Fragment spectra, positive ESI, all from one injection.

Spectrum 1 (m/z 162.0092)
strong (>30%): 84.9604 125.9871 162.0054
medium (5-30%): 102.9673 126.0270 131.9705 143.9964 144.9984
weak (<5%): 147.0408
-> Reads as inorganic or metal-containing ion. tR 6.1 min.

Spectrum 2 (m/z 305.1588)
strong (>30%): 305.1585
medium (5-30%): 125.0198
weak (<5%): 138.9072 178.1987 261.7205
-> The ion is C12H26NaO7+. Another ion of the same compound would help confirm this. tR 9.7 min.

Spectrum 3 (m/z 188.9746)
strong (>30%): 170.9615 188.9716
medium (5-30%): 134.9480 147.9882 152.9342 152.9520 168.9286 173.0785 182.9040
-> Reads as inorganic or metal-containing ion. This scan alone may not settle the call. tR 6.1 min.

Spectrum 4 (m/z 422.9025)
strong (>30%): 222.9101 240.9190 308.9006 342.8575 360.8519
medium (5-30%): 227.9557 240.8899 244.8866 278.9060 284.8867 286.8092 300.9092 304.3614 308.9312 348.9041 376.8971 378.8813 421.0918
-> Neutral losses: CH2O2 to 376.8971, C2H2O3 to 348.9041. tR 9.9 min.

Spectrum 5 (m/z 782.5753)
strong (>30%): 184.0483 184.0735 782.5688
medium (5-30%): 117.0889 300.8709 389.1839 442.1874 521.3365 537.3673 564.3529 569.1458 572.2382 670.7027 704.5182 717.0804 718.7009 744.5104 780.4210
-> Tentatively the lipid PC 36:4 (C44H80NO8P, [M+H]+). tR 8.2 min.

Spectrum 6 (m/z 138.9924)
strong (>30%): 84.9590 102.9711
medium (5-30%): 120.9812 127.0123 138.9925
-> Likely calcium adduct ion: CaCH7O5+. tR 7.3 min.

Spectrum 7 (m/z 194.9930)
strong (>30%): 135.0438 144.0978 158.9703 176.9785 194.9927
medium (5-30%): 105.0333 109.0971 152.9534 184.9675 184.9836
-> Reads as inorganic or metal-containing ion. This scan alone may not settle the call. tR 6.0 min.

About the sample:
Mass spectrometer: maXis
Method: C18 reverse phase, ESI positive, maXis
Run type: pooled QC
Title: Shiseido skin samples
